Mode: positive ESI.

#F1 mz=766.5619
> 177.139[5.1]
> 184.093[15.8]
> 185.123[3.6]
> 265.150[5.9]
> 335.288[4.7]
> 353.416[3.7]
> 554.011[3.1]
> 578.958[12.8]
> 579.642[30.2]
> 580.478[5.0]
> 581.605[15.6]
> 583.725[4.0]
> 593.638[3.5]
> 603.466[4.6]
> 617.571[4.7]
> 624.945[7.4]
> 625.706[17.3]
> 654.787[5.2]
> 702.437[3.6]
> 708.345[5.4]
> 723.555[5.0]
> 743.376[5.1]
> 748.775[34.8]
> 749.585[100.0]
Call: Best ion formula, uncertain: C40H81NO10P+. Much of the strong signal is not assigned to this ion. Retention 17.2 min.

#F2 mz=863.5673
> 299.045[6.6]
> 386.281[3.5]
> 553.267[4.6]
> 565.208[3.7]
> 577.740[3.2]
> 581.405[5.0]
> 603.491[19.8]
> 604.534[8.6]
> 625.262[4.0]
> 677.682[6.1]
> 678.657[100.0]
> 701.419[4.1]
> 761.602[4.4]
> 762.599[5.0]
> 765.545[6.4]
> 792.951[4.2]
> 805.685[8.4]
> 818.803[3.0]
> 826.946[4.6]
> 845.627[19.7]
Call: Best ion formula, uncertain: C45H84O13P+. This ion alone may not settle the call. Much of the strong signal is not assigned to this ion. Retention 17.2 min.

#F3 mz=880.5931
> 184.193[3.8]
> 270.775[3.6]
> 286.955[10.5]
> 304.172[5.3]
> 578.620[4.2]
> 597.556[4.3]
> 598.592[3.5]
> 599.752[7.8]
> 600.530[5.9]
> 603.621[3.9]
> 625.488[5.1]
> 632.844[3.8]
> 635.595[6.7]
> 793.586[100.0]
> 794.484[8.2] [C39H73NO13P+]
> 821.760[6.8]
> 822.450[6.2]
> 846.658[4.7]
Call: Best ion formula, uncertain: C45H87NO13P+. Estimated probability 0.58. Retention 17.1 min.

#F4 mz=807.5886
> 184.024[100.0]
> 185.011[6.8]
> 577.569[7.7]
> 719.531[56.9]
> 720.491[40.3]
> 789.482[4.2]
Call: Best ion formula, uncertain: C42H84N2O10P+. A better scan would help confirm this. Retention 17.2 min.

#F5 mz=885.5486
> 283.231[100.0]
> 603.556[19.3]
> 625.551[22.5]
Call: Best ion formula, uncertain: C45H83NaO13P+. A better scan would help confirm this. Much of the strong signal is not assigned to this ion. Retention 17.0 min.

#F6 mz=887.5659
> 282.972[88.8]
> 283.978[19.4]
> 284.972[12.3]
> 341.239[6.9]
> 343.282[4.6]
> 603.518[7.5]
> 604.531[17.8]
> 605.515[24.0] [C38H69O5+]
> 625.553[9.5]
> 626.656[27.6]
> 627.551[100.0]
> 644.662[4.0]
> 645.653[4.2]
> 869.576[4.8]
Call: Likely the lipid PI 38:4 (C47H83O13P, [M+H]+). A better scan would help confirm this. Estimated probability 0.75. Retention 17.1 min.

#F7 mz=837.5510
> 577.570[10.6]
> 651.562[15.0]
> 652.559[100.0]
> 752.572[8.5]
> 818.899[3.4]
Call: Tentatively the lipid PI 34:1 (C43H81O13P, [M+H]+). This ion alone may not settle the call. Estimated probability 0.63. Retention 16.9 min.

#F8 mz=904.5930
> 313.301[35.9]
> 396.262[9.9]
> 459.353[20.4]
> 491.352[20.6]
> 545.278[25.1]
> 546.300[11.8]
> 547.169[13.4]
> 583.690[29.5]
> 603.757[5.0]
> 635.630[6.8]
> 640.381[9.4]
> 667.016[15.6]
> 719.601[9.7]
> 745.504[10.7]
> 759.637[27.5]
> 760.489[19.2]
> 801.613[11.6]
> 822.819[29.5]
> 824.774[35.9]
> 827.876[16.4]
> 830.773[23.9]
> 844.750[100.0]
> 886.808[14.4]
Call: Best ion formula, uncertain: C47H87NO13P+. Much of the strong signal is not assigned to this ion. Retention 17.1 min.

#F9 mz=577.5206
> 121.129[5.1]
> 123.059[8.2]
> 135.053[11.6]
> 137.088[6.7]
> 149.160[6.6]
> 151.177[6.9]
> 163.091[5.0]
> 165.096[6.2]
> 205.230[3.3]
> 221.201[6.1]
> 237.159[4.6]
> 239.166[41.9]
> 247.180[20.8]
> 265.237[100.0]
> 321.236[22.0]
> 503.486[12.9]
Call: Best ion formula, uncertain: C37H69O4+. A better scan would help confirm this. Much of the strong signal is not assigned to this ion. Retention 16.8 min.

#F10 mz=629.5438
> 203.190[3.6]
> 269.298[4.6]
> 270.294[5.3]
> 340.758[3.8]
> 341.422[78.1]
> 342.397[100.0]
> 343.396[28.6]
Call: Best ion formula, uncertain: C41H71O4+. The selected precursor is its M+2 isotope peak. Retention 17.3 min.

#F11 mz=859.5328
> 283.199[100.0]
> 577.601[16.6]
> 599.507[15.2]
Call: Best ion formula, uncertain: C43H81NaO13P+. A better scan would help confirm this. Much of the strong signal is not assigned to this ion. Retention 16.8 min.

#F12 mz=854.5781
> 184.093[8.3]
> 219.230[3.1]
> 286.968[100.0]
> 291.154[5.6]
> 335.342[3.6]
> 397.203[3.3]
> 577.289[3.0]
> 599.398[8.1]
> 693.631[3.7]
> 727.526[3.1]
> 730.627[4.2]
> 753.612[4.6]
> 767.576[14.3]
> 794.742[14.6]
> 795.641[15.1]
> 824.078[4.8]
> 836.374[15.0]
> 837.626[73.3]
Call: Best ion formula, uncertain: C43H85NO13P+. A better scan would help confirm this. Retention 16.8 min.

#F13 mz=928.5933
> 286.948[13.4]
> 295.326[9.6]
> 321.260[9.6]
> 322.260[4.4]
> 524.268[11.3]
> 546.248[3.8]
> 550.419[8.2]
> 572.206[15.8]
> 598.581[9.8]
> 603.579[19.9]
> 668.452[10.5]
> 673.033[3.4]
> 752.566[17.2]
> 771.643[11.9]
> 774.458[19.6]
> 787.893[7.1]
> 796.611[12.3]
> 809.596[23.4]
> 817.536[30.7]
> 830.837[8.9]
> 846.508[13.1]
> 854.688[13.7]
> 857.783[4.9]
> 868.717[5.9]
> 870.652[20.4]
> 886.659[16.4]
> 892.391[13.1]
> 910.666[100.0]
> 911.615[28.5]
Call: Best ion formula, uncertain: C49H87NO13P+. Retention 16.9 min.

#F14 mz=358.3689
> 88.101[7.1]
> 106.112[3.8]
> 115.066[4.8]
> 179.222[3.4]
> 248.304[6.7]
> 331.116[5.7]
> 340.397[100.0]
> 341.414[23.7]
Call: Best ion formula, uncertain: C22H48NO2+. Retention 17.1 min.

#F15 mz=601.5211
> 91.054[7.8] [C7H7+]
> 93.070[37.4] [C7H9+]
> 95.086[53.7] [C7H11+]
> 97.065[9.5] [C6H9O+]
> 97.101[17.7] [C7H13+]
> 105.070[6.9] [C8H9+]
> 107.086[27.0] [C8H11+]
> 109.101[35.8] [C8H13+]
> 111.118[4.4] [C8H15+]
> 119.086[8.3] [C9H11+]
> 121.102[28.1] [C9H13+]
> 123.081[4.3] [C8H11O+]
> 123.117[18.9] [C9H15+]
> 131.086[7.8] [C10H11+]
> 133.102[3.8]
> 135.117[19.6] [C10H15+]
> 137.133[8.7] [C10H17+]
> 145.102[7.6] [C11H13+]
> 149.133[7.2] [C11H17+]
> 151.149[3.8]
> 159.118[7.6] [C12H15+]
> 161.134[4.0]
> 163.149[3.6]
> 173.133[6.5] [C13H17+]
> 177.164[5.7] [C13H21+]
> 205.196[20.3] [C15H25+]
> 239.238[15.5] [C16H31O+]
> 243.213[4.0]
> 257.250[3.6]
> 271.243[9.9] [C20H31+]
> 313.275[100.0] [C19H37O3+]
> 341.306[22.9] [C21H41O3+]
> 367.285[11.2] [C22H39O4+]
> 601.522[67.7] [precursor]
Call: Best ion formula, uncertain: C39H69O4+. Retention 16.7 min.

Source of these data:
Species: Homo sapiens
MS platform: LTQ Orbitrap Velos
Material: cells
Strain: HEK293T
Treatment: viral protein NSP5 C145A mutant plasmid
Time: 48 h
Study: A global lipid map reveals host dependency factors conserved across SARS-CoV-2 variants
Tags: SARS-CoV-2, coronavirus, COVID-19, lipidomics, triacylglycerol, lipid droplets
